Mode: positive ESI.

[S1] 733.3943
73.0658 [3] | 107.0497 [3] | 133.0653 [2] |
134.1179 [4] | 135.0809 [100] C9H11O+ | 136.0842 [8] |
147.0807 [2] | 173.0964 [15] C12H13O+ | 174.0995 [2] |
184.0735 [5] | 191.1068 [8] C12H15O2+ | 209.1176 [66] C12H17O3+ |
210.1210 [8] | 281.1750 [3] | 325.1801 [21] C21H25O3+ |
326.1835 [5] | 493.2583 [11] C30H37O6+ | 494.2623 [4]
Assignment: [M+H]+ of C43H56O10; a weak lead is CC(C)(c1ccc(OCC(O)CO)cc1)c1ccc(OCC(O)CCCC(O)COc2ccc(C(C)(C)c3ccc(OCC(O)CO)cc3)cc2)cc1 or something close to it. Estimated probability 0.52. Retention time: 699 s.

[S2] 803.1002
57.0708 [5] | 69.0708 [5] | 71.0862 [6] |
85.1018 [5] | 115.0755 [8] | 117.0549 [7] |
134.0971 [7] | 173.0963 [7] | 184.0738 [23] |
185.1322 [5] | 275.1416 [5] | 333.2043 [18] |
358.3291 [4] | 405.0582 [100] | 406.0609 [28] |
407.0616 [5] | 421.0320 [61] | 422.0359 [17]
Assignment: By mass alone: 134.0971 C9H12N+, 117.0549 C5H9O3+, 85.1018 C6H13+, 71.0862 C5H11+, 57.0708 C4H9+. Retention time: 699 s.

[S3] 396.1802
86.0972 [74] C5H12N+ | 128.1074 [18] C7H14NO+ | 132.1024 [55] C6H14NO2+ |
147.1171 [12] C11H15+ | 151.1119 [100] C10H15O+ | 165.0547 [16] C9H9O3+ |
165.0912 [15] C10H13O2+ | 175.0756 [20] C11H11O2+ | 185.1328 [13] C14H17+ |
193.1228 [11] C12H17O2+ | 203.0705 [56] C12H11O3+ (C11H15NO2 lost) | 231.0652 [16] C13H11O4+ (C10H15NO lost) |
260.2009 [13] | 278.2116 [64] | 279.2147 [13] |
318.1490 [16] C21H20NO2+ (C2H6O3 lost) | 336.1596 [19] C21H22NO3+ (C2H4O2 lost) | 377.2630 [14]
Assignment: Ion formula probably C23H26NO5+. A better scan would help confirm this. Estimated probability 0.78. Retention time: 701 s.

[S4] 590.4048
101.0604 [19] C5H9O2+ | 115.0757 [16] C6H11O2+ | 117.0550 [27] C5H9O3+ |
119.0859 [17] C9H11+ | 130.0867 [28] C6H12NO2+ | 317.2258 [18] |
335.2369 [79] | 336.2400 [20] | 353.2477 [24] C24H33O2+ |
410.2688 [34] C23H38O6+• | 428.2775 [17] C23H40O7+• | 464.3159 [62] C27H44O6+• |
465.3191 [21] | 482.3265 [100] C27H46O7+• | 483.3286 [31] |
500.3363 [24] | 572.3944 [42] C34H54NO6+ (H2O lost) | 590.4056 [33] precursor
Assignment: Ion formula probably C34H56NO7+. Estimated probability 0.51. Retention time: 702 s.

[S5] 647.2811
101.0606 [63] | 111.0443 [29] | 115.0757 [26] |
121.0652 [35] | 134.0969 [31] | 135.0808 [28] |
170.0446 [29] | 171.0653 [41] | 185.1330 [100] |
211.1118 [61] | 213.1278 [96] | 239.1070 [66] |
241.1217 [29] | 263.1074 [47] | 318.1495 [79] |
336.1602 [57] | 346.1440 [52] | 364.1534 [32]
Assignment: By mass alone: 135.0808 C9H11O+, 134.0969 C9H12N+, 121.0652 C8H9O+, 115.0757 C6H11O2+, 111.0443 C6H7O2+, 101.0606 C5H9O2+. Retention time: 705 s.

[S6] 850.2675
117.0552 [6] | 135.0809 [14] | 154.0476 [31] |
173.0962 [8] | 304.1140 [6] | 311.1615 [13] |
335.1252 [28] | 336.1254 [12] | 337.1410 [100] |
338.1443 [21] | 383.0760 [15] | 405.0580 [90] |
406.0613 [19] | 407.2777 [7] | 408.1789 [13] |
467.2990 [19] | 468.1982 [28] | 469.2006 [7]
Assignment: By mass alone: 135.0809 C9H11O+, 117.0552 C5H9O3+. Retention time: 705 s.

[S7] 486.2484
73.0659 [30] C4H9O+ | 101.0605 [36] C5H9O2+ | 115.0760 [35] C6H11O2+ |
117.0552 [35] C5H9O3+ | 124.0398 [26] C6H6NO2+ | 157.0860 [43] C8H13O3+ |
157.1011 [30] C12H13+ | 173.0968 [34] C12H13O+ | 185.1326 [54] C14H17+ |
211.1119 [35] C15H15O+ | 213.1279 [100] C15H17O+ | 239.1069 [45] C16H15O2+ |
241.1223 [74] C16H17O2+ | 265.1241 [25] C18H17O2+ | 318.1491 [43] |
336.1601 [48] C21H22NO3+ (C6H14O4 lost) | 346.1446 [25] | 364.1538 [41] C19H24O7+•
Assignment: Ion C27H36NO7+, likely [M+H]+ of C27H35NO7; structure open. Estimated probability 0.86. Retention time: 706 s.

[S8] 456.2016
117.0550 [84] C5H9O3+ | 131.0497 [13] C9H7O+ | 135.0445 [58] C8H7O2+ |
136.0482 [9] | 173.0963 [100] C12H13O+ | 174.0998 [24] |
185.1330 [20] C14H17+ | 211.1121 [13] C15H15O+ | 213.1277 [15] C15H17O+ |
237.1276 [11] C17H17O+ | 239.1071 [15] C16H15O2+ | 251.1282 [14] C14H19O4+ |
263.1067 [13] C18H15O2+ (C7H15NO5 lost) | 265.1225 [24] C18H17O2+ (C7H13NO5 lost) | 318.1488 [15] C21H20NO2+ (C4H10O5 lost) |
319.1306 [11] | 336.1597 [10] C21H22NO3+ (C4H8O4 lost) | 346.1429 [9]
Assignment: Ion formula probably C25H30NO7+. Estimated probability 0.69. Retention time: 707 s.

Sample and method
Organism: Fusarium fujikuroi
Instrument: Q Exactive
Medium: low-nitrogen ICI medium (6 mM NH4NO3)
Material: culture extract
Treatment: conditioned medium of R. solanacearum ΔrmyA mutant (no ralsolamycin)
Title: Fusarium
